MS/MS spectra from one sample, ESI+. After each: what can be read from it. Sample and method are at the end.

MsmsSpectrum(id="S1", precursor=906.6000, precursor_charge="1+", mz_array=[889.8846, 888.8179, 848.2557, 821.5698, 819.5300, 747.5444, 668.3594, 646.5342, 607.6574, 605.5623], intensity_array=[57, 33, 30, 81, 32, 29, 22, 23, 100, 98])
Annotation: Ion formula probably C47H89NO13P+. Another ion of the same compound would help confirm this. It comes off at 84.5 min.

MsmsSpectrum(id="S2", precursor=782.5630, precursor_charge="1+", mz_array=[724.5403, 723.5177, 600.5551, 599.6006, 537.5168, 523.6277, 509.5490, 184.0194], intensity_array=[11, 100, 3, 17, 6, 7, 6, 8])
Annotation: Ion formula probably C42H82NNaO8P+. A better scan would help confirm this. It comes off at 82.4 min.

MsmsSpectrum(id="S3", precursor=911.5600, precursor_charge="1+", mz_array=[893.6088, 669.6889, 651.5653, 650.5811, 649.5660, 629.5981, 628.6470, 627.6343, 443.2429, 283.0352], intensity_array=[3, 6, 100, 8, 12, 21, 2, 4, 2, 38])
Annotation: Ion formula probably C49H84O13P+. A better scan would help confirm this. It comes off at 85.4 min.

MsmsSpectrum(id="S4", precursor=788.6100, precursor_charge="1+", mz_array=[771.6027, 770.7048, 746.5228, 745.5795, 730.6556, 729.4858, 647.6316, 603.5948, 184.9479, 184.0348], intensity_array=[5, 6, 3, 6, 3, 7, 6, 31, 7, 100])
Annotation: Ion formula probably C44H87NO8P+. A better scan would help confirm this. Estimated probability 0.74. It comes off at 85.4 min.
Peaks: m/z 184.0348 C8H8O5+•; m/z 184.9479 C2H2O8P+; m/z 647.6316 C43H83O3+

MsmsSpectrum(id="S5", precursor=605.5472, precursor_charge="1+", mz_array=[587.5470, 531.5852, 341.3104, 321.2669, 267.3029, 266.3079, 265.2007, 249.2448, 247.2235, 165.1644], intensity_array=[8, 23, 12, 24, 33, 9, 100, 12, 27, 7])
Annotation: Ion formula probably C39H73O4+. A better scan would help confirm this. It comes off at 81.8 min.

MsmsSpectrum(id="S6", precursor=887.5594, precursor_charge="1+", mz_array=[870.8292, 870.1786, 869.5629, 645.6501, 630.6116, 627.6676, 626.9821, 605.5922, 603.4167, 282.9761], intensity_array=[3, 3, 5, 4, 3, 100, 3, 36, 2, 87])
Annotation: Ion formula probably C45H85NaO13P+. A better scan would help confirm this. It comes off at 83.7 min.

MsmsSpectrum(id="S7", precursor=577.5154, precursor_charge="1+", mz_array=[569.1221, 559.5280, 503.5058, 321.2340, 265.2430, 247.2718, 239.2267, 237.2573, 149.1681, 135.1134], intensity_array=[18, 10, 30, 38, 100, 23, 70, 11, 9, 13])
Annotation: Ion formula C37H69O4+; adduct and structure open. A better scan would help confirm this. It comes off at 82.4 min.

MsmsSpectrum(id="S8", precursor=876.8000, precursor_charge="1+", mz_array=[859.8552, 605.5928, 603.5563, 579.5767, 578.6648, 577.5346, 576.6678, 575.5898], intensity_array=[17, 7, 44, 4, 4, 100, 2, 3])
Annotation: Ion formula probably C55H106NO6+. A better scan would help confirm this. It comes off at 84.5 min.

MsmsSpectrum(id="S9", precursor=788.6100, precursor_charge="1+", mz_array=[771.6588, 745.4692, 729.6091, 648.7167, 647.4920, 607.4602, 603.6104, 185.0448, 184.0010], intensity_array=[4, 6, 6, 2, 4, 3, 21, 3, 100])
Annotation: Ion formula probably C44H87NO8P+. A better scan would help confirm this. It comes off at 82.1 min.

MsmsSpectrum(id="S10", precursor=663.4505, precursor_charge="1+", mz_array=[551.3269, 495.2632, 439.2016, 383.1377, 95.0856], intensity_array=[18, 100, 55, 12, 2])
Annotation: Likely Tris(2,4-di-tert-butylphenyl)phosphate, CC(C)(C)c1ccc(OP(=O)(Oc2ccc(C(C)(C)C)cc2C(C)(C)C)Oc2ccc(C(C)(C)C)cc2C(C)(C)C)c(C(C)(C)C)c1 or a close isomer (C42H63O4P, [M+H]+). Estimated probability 0.82. It comes off at 83.0 min.
Possible structures for C42H63O4P [M+H]+ (probability): Tris(2,4-di-tert-butylphenyl)phosphate, CC(C)(C)c1ccc(OP(=O)(Oc2ccc(C(C)(C)C)cc2C(C)(C)C)Oc2ccc(C(C)(C)C)cc2C(C)(C)C)c(C(C)(C)C)c1: 0.43; tris(3,5-ditert-butylphenyl) phosphate, CC(C)(C)c1cc(OP(=O)(Oc2cc(C(C)(C)C)cc(C(C)(C)C)c2)Oc2cc(C(C)(C)C)cc(C(C)(C)C)c2)cc(C(C)(C)C)c1: 0.03; none of these: 0.54
Peaks: m/z 383.1377 C22H24O4P+; m/z 439.2016 C26H32O4P+; m/z 495.2632 C30H40O4P+; m/z 551.3269 C34H48O4P+

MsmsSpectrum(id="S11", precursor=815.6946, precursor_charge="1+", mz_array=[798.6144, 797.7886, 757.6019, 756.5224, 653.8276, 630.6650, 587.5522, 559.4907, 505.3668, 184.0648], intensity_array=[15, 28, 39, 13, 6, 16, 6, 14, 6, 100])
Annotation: Ion formula probably C47H96N2O6P+. Estimated probability 0.60. It comes off at 82.7 min.
Peaks: m/z 587.5522 C36H76O3P+

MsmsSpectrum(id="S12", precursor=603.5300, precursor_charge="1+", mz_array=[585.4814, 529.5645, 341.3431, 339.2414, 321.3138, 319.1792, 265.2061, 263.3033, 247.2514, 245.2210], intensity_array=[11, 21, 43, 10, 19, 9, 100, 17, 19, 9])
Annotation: Ion formula probably C39H71O4+. A better scan would help confirm this. Much of the strong signal is not assigned to this ion. It comes off at 83.9 min.

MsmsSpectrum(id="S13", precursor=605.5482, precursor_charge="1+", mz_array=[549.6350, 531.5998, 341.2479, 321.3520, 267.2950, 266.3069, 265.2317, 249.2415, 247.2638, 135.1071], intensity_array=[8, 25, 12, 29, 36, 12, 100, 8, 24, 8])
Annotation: Ion formula probably C39H73O4+. A better scan would help confirm this. It comes off at 83.9 min.

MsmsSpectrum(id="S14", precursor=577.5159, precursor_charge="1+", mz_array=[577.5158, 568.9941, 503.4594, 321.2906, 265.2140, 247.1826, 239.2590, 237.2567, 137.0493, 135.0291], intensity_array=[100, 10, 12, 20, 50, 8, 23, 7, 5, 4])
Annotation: Ion formula probably C37H69O4+. It comes off at 83.5 min.

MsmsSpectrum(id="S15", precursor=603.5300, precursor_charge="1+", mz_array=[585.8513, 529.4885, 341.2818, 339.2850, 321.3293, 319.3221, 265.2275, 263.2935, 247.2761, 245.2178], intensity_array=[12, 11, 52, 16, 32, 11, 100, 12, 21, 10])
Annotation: Ion formula probably C39H71O4+. A better scan would help confirm this. Much of the strong signal is not assigned to this ion. It comes off at 85.0 min.

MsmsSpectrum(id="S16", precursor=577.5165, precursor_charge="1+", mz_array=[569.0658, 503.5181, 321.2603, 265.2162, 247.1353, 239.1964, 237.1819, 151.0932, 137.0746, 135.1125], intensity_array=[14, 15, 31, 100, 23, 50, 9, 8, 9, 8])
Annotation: Ion formula probably C37H69O4+. It comes off at 84.6 min.

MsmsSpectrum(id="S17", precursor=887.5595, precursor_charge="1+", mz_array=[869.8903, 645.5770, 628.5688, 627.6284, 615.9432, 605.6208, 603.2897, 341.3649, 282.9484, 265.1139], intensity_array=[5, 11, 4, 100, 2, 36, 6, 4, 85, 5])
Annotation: Tentatively the lipid PI 36:1 (C45H85O13P, [M+Na]+). A better scan would help confirm this. Estimated probability 0.64. It comes off at 81.6 min.
Peaks: m/z 282.9484 C6H4O11P+; m/z 603.2897 C27H49NaO11P+; m/z 605.6208 C41H81O2+; m/z 627.6284 C40H83O4+

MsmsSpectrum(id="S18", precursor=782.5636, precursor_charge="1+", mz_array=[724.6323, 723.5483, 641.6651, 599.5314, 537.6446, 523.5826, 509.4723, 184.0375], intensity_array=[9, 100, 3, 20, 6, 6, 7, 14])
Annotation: Tentatively the lipid PC 34:1 (C42H82NO8P, [M+Na]+). A better scan would help confirm this. Estimated probability 0.66. It comes off at 83.4 min.
Peaks: m/z 184.0375 C11H6NO2+

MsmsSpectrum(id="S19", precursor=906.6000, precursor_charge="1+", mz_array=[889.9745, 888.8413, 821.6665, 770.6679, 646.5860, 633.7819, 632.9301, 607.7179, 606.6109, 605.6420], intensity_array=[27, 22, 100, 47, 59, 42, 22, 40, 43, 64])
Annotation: Ion formula probably C47H89NO13P+. Another ion of the same compound would help confirm this. Much of the strong signal is not assigned to this ion. It comes off at 83.4 min.

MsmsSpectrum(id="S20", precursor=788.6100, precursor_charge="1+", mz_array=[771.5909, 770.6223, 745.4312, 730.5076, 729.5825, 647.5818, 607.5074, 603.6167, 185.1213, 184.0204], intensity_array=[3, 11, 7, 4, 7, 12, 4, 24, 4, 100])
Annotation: Ion formula probably C44H87NO8P+. A better scan would help confirm this. It comes off at 83.1 min.

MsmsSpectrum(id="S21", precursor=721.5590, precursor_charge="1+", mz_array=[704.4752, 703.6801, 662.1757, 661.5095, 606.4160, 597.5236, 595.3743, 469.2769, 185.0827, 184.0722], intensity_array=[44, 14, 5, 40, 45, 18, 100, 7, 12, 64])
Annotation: Ion formula probably C42H78N2O5P+. A better scan would help confirm this. It comes off at 83.3 min.

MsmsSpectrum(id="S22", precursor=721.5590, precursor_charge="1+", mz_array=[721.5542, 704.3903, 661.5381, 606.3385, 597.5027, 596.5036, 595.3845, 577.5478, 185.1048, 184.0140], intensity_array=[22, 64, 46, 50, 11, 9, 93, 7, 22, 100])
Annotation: Ion formula probably C42H78N2O5P+. A better scan would help confirm this. It comes off at 82.3 min.

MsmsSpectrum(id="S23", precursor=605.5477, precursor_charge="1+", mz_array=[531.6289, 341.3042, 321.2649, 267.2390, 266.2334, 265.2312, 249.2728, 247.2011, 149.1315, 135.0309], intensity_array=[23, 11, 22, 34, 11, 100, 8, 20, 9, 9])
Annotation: Ion formula probably C39H73O4+. Much of the strong signal is not assigned to this ion. It comes off at 85.0 min.

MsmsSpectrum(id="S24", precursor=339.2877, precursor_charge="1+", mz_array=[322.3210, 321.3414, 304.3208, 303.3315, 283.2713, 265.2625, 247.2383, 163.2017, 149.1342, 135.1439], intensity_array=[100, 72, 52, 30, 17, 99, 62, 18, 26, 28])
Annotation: Ion formula C21H39O3+; adduct and structure open. A better scan would help confirm this. Much of the strong signal is not assigned to this ion. It comes off at 82.3 min.

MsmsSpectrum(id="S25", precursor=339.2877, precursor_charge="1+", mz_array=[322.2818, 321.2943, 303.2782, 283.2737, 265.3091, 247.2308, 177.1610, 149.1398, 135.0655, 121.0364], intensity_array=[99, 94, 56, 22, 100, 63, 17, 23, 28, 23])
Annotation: Ion formula probably C21H39O3+. A better scan would help confirm this. Much of the strong signal is not assigned to this ion. It comes off at 83.8 min.

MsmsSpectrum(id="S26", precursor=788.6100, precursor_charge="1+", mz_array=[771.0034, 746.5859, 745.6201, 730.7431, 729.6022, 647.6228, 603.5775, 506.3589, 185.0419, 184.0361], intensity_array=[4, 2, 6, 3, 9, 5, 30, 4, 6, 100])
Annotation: Ion formula probably C44H87NO8P+. A better scan would help confirm this. Estimated probability 0.71. It comes off at 84.2 min.
Peaks: m/z 184.0361 C4H11NO5P+

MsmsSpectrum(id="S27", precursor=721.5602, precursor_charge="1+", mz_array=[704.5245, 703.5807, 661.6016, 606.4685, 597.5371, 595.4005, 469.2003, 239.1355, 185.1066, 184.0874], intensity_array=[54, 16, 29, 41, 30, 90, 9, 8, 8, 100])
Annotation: Ion formula probably C42H78N2O5P+. A better scan would help confirm this. It comes off at 85.5 min.

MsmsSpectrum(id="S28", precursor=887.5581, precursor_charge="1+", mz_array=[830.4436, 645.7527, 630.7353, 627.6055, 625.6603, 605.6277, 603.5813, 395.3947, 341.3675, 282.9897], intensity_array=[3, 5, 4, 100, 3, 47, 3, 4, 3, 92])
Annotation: Ion formula probably C47H84O13P+. A better scan would help confirm this. It comes off at 84.8 min.

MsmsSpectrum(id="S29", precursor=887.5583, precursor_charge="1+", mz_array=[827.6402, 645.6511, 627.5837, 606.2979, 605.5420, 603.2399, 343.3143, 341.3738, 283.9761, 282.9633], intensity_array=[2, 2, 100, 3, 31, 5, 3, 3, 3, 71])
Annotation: Likely the lipid PI 38:4 (C47H83O13P, [M+H]+). A better scan would help confirm this. Estimated probability 0.73. It comes off at 82.7 min.

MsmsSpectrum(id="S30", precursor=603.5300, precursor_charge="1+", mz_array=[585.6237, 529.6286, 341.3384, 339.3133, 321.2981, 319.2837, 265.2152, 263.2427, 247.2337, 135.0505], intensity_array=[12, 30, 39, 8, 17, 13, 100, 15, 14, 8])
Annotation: Ion formula C39H71O4+; adduct and structure open. A better scan would help confirm this. It comes off at 82.9 min.

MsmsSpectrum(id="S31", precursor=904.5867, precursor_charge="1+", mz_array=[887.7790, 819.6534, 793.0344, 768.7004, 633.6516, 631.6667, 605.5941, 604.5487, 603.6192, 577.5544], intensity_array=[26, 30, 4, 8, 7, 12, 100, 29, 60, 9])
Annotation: Ion formula probably C47H87NO13P+. A better scan would help confirm this. It comes off at 81.6 min.

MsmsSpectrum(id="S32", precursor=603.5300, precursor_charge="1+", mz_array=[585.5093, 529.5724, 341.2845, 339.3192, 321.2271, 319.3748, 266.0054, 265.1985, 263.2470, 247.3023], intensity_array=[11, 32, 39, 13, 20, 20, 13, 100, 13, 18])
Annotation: Ion formula probably C39H71O4+. A better scan would help confirm this. Much of the strong signal is not assigned to this ion. It comes off at 81.8 min.

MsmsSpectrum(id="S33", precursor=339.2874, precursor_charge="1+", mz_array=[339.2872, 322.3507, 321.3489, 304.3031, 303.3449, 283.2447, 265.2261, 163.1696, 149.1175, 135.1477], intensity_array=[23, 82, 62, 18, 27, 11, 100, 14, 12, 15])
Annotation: Ion formula C21H39O3+; adduct and structure open. A better scan would help confirm this. Much of the strong signal is not assigned to this ion. It comes off at 84.9 min.

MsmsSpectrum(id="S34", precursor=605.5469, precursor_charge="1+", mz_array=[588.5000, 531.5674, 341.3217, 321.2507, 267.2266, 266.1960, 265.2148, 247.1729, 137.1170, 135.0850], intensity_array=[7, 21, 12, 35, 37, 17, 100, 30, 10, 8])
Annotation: Ion formula probably C39H73O4+. It comes off at 82.8 min.

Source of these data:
Sample origin: Homo sapiens
Acquired on: LTQ Orbitrap Velos
Preparation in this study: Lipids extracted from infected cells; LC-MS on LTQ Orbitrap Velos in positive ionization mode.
Run details: time: 36 h post-infection; material: cells; method: lipidomics, positive ionization, LTQ Orbitrap Velos; strain: 2B4; dose: MOI 5; treatment: icSARS-CoV delta ORF6 mutant infection
Dataset: Lipidomics charactarization of SARS infected 2B4 cells positive ionization
Tags: proteomics
